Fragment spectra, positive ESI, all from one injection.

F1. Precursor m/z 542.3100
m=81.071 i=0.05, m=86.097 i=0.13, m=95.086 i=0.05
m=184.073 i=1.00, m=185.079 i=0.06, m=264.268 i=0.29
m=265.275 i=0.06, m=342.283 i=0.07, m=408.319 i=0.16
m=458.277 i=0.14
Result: Ion formula probably C24H49NO10P+. This scan alone may not settle the call. RT 4.7 min.
Peaks:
  264.268 = C18H34N+
  184.073 = C5H15NO4P+
  95.086 = C7H11+
  86.097 = C5H12N+
  81.071 = C6H9+

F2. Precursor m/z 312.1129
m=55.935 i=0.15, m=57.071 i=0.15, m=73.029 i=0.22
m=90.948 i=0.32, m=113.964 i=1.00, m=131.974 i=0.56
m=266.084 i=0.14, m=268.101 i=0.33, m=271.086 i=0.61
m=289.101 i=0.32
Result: By mass alone: 73.029 C3H5O2+, 57.071 C4H9+. RT 4.7 min.

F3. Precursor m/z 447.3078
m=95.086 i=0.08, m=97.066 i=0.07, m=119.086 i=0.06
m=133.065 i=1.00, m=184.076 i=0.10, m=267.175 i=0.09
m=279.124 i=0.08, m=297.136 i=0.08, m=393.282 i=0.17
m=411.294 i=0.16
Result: Likely formula C27H42O5 ([M+H]+, ion C27H43O5+). Likely class: Steroids and steroid derivatives. This scan alone may not settle the call. RT 4.7 min.
Peaks:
  279.124 = C15H19O5+ loss of C12H24
  133.065 = C9H9O+
  119.086 = C9H11+
  97.066 = C6H9O+
  95.086 = C7H11+
Candidates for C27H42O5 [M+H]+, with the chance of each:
  7alpha,12alpha-dihydroxy-3-oxocholest-4-en-27-oic acid, CC(CCCC(C)C1CCC2C3C(O)CC4=CC(=O)CCC4(C)C3CC(O)C12C)C(=O)O, p=0.28
  CC(CCC(O)C(C)C(=O)O)C1CCC2C3C(O)CC4=CC(=O)CCC4(C)C3CCC12C, p=0.06
  something else, p=0.66

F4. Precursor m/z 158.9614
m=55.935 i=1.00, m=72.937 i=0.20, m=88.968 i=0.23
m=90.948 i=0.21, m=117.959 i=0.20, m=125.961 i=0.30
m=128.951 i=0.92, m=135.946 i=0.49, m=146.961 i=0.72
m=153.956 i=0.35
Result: Reads as inorganic or metal-containing ion. RT 4.8 min.

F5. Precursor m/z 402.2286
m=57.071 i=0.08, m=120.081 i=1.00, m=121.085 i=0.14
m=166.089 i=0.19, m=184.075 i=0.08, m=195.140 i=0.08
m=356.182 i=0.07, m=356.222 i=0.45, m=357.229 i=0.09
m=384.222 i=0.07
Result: Likely formula C23H31NO5 ([M+H]+, ion C23H32NO5+). RT 4.6 min.
Peaks:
  356.222 = C22H30NO3+ loss of CH2O2
  184.075 = C12H10NO+
  120.081 = C8H10N+
  57.071 = C4H9+

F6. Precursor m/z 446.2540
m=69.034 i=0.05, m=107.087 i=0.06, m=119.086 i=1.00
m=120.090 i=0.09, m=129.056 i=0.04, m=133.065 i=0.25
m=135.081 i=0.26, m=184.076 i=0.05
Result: Likely formula C25H32O6 ([M+NH4]+, ion C25H36NO6+). RT 4.8 min.
Peaks:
  184.076 = C12H10NO+
  135.081 = C9H11O+
  133.065 = C9H9O+
  119.086 = C9H11+
  107.087 = C8H11+
  69.034 = C4H5O+
Candidates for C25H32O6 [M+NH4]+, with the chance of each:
  Cc1ccc(C2OC(C(O)CO)C3OC(c4ccc(C)c(C)c4)OC(C)C3O2)cc1C, p=0.13
  Cc1ccc(C2OC3COC(c4ccc(C(C)C)cc4)OC3C(C(O)CO)O2)cc1C, p=0.09
  Cc1ccc(C2OCC3OC(c4ccc(C(C)C)cc4)OC(C(O)CO)C3O2)cc1C, p=0.05
  something else, p=0.73

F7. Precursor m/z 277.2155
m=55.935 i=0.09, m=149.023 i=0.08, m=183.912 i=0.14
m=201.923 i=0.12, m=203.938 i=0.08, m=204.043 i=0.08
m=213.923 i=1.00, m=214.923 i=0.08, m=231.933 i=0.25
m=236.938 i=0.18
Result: Ion formula probably C18H29O2+. Some main peaks are unassigned, so the spectrum may be mixed. RT 4.5 min.

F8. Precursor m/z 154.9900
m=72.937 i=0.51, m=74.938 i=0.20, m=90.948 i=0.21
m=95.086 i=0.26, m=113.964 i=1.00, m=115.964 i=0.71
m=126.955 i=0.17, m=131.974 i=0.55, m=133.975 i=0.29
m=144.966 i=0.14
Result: Reads as inorganic or metal-containing ion. RT 4.7 min.

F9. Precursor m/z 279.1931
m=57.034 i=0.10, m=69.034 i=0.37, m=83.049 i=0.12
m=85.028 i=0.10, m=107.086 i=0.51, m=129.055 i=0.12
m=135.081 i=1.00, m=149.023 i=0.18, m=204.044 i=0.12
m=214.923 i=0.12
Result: By mass alone: 107.086 C8H11+, 85.028 C4H5O2+, 57.034 C3H5O+. Formula candidates: C17H27O3+, score 0.17. RT 4.8 min.

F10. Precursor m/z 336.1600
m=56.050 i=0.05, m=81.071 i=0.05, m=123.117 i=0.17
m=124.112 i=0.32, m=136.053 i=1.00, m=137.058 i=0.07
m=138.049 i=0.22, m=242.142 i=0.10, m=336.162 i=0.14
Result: By mass alone: 124.112 C8H14N+, 123.117 C9H15+, 81.071 C6H9+. RT 4.6 min.

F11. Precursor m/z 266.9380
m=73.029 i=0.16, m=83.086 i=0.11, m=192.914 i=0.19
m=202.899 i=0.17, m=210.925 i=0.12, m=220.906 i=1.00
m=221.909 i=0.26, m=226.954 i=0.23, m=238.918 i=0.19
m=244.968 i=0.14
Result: Reads as inorganic or metal-containing ion. RT 4.6 min.

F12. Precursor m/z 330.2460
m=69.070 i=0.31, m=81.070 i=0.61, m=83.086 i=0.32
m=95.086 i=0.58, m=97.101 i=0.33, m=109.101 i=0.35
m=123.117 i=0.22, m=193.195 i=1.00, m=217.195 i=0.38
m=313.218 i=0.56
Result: Mass differences fit NH3 to 313.218. Formula candidates: C18H36NO2S+, score 0.87. If right, neutral C18H35NO2S, [M+H]+. If C18H36NO2S+: main product ions: 313.218 C18H33O2S+, 217.195 C16H25+, 193.195 C14H25+, 123.117 C9H15+, 109.101 C8H13+, 97.101 C7H13+, 95.086 C7H11+, 83.086 C6H11+, 81.070 C6H9+, 69.070 C5H9+. RT 4.7 min.

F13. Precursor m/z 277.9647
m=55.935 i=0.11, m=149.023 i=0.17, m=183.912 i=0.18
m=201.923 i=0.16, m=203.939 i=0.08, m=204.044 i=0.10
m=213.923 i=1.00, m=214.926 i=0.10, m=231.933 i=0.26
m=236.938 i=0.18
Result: Reads as inorganic or metal-containing ion. RT 4.7 min.

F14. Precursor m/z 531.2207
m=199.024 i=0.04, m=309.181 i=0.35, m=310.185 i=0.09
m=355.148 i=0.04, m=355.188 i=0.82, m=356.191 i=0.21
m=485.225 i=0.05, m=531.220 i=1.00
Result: Likely formula C26H36O10 ([M+Na]+, ion C26H36NaO10+). RT 4.5 min.
Peaks:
  531.220 = C26H36NaO10+ (precursor)
  355.188 = C20H28NaO4+ loss of C6H8O6
  309.181 = C19H26NaO2+
  199.024 = C8H7O6+

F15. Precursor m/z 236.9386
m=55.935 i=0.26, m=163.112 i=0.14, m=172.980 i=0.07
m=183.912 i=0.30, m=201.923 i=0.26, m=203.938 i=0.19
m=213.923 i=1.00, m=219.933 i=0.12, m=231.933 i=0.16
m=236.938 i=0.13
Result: Reads as inorganic or metal-containing ion. RT 4.5 min.

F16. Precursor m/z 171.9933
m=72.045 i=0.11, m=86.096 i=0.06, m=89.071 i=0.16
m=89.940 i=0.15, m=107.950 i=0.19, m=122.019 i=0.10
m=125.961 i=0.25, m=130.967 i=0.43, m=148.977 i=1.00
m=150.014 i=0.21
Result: Reads as inorganic or metal-containing ion. RT 4.7 min.

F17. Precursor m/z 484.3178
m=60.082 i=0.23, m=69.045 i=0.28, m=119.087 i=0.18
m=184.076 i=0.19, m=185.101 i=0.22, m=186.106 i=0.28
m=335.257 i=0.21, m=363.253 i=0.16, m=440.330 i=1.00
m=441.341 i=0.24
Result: Mass differences fit CO2 to 440.330. By mass alone: 119.087 C9H11+, 69.045 C3H5N2+, 60.082 C3H10N+. RT 4.7 min.

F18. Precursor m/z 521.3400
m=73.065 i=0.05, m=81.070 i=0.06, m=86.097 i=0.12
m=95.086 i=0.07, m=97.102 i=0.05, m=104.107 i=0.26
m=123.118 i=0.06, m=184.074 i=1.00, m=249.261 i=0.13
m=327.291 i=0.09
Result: By mass alone: 123.118 C9H15+, 104.107 C5H14NO+, 97.102 C7H13+, 95.086 C7H11+, 86.097 C5H12N+, 81.070 C6H9+. Possible markers: 104.107 (choline). RT 4.6 min.

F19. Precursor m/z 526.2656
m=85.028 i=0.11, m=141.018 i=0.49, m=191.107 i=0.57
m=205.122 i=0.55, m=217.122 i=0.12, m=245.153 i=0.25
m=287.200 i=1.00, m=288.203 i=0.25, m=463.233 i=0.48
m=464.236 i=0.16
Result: Likely formula C26H36O10 ([M+NH4]+, ion C26H40NO10+). RT 4.5 min.
Peaks:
  463.233 = C25H35O8+ loss of CH5NO2
  287.200 = C19H27O2+
  245.153 = C16H21O2+
  217.122 = C14H17O2+
  205.122 = C13H17O2+
  191.107 = C12H15O2+
  141.018 = C6H5O4+
  85.028 = C4H5O2+

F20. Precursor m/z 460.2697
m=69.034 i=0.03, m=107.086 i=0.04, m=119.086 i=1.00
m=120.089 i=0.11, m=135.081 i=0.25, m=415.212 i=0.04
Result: Ion formula probably C26H38NO6+. This scan alone may not settle the call. RT 4.8 min.
Peaks:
  415.212 = C24H31O6+ loss of C2H7N
  135.081 = C9H11O+
  119.086 = C9H11+

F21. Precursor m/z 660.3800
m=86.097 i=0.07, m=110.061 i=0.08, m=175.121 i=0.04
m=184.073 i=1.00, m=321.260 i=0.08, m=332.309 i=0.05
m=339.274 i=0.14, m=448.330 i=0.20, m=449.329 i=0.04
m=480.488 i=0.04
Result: By mass alone: 110.061 C6H8NO+, 86.097 C5H12N+. RT 4.7 min.

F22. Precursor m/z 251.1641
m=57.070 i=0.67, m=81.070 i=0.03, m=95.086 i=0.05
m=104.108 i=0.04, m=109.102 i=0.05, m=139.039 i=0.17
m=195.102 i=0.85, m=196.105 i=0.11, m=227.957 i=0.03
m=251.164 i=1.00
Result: [M+H]+ of C15H22O3; best candidate, uncertain: 3,5-Di-Tert-Butyl-4-Hydroxybenzoic Acid, CC(C)(C)c1cc(C(=O)O)cc(C(C)(C)C)c1O. RT 4.8 min.
Peaks:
  251.164 = C15H23O3+ (precursor)
  195.102 = C11H15O3+ loss of C4H8
  139.039 = C7H7O3+ loss of C8H16
  109.102 = C8H13+ loss of C7H10O3
  95.086 = C7H11+ loss of C8H12O3
  57.070 = C4H9+ loss of C11H14O3
Candidates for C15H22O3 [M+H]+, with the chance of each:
  3,5-Di-Tert-Butyl-4-Hydroxybenzoic Acid, CC(C)(C)c1cc(C(=O)O)cc(C(C)(C)C)c1O, p=0.69
  something else, p=0.31

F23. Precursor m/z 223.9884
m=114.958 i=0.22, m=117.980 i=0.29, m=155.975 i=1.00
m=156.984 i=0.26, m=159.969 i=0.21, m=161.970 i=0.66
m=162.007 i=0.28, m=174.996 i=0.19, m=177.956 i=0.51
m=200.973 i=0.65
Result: Reads as inorganic or metal-containing ion. This scan alone may not settle the call. RT 4.7 min.

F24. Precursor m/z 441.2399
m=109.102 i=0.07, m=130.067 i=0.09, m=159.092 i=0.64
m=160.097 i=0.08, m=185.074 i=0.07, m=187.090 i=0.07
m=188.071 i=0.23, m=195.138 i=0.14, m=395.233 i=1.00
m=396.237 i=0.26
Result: Mass differences fit CH2O2 to 395.233. By mass alone: 109.102 C8H13+. RT 4.6 min.

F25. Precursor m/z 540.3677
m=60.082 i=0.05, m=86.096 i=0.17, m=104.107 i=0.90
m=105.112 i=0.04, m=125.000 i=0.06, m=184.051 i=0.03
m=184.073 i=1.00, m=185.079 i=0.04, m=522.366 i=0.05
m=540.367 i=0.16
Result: Likely formula C26H54NO8P ([M+H]+, ion C26H55NO8P+). Likely class: Glycerophospholipids. RT 4.6 min.
Peaks:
  540.367 = C26H55NO8P+ (precursor)
  184.073 = C5H15NO4P+
  125.000 = C2H6O4P+
  104.107 = C5H14NO+
  86.096 = C5H12N+
  60.082 = C3H10N+

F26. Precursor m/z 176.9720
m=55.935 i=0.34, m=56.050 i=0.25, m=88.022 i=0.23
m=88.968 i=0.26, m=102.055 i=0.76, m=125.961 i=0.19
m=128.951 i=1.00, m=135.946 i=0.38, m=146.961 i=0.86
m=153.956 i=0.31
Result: Reads as inorganic or metal-containing ion. RT 4.6 min.

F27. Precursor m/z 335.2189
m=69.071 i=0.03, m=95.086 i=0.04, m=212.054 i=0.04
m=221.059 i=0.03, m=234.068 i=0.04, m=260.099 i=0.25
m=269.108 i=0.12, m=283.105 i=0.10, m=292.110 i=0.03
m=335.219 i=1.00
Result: Ion formula probably C20H31O4+. This scan alone may not settle the call. RT 4.5 min.

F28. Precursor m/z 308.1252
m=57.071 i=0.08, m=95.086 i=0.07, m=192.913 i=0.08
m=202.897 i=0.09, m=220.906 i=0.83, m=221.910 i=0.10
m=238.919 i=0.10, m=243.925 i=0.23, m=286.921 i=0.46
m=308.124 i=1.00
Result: Ion formula C17H19NNaO3+; adduct and structure open. This ion alone may not settle the call. Some main peaks are unassigned, so the spectrum may be mixed. RT 4.6 min.

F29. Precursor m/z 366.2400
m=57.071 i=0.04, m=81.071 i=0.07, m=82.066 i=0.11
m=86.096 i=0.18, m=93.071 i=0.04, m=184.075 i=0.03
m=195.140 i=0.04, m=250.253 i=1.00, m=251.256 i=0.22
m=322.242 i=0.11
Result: Likely formula C17H36NO5P ([M+H]+, ion C17H37NO5P+). RT 4.6 min.

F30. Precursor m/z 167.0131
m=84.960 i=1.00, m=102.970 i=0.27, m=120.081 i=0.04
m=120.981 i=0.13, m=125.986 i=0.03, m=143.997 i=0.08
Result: Reads as inorganic or metal-containing ion. RT 4.7 min.

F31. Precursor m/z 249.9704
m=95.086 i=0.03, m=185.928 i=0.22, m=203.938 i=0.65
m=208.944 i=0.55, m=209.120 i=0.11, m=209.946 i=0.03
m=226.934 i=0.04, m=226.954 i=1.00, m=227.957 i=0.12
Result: Reads as inorganic or metal-containing ion. RT 4.6 min.

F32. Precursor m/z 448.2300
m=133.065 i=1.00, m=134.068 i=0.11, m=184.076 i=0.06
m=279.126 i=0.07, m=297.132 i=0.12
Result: Likely formula C24H30O7 ([M+NH4]+, ion C24H34NO7+). RT 4.7 min.
Peaks:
  297.132 = C15H21O6+ loss of C9H13NO
  184.076 = C12H10NO+
  133.065 = C9H9O+

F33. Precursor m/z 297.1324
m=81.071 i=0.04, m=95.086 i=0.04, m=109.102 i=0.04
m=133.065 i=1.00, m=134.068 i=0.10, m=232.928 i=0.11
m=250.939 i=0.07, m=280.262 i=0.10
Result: Likely formula C15H20O6 ([M+H]+, ion C15H21O6+). RT 4.5 min.
Peaks:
  133.065 = C9H9O+ loss of C6H12O5
  95.086 = C7H11+
  81.071 = C6H9+

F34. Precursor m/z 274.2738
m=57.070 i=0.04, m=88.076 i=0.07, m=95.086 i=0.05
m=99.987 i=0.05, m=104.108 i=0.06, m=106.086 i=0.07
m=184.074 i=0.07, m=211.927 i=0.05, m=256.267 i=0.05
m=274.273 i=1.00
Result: By mass alone: 106.086 C4H12NO2+, 104.108 C5H14NO+, 88.076 C4H10NO+, 57.070 C4H9+. Possible markers: 104.108 (choline). RT 4.8 min.

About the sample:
Sample origin: Homo sapiens
MS platform: Q Exactive
Study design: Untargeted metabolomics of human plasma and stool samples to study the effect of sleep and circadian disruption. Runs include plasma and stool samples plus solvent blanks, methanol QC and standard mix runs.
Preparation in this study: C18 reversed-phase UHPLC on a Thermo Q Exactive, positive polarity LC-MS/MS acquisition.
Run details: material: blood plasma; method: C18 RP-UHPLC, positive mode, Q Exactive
Dataset: ONR HumanStudy
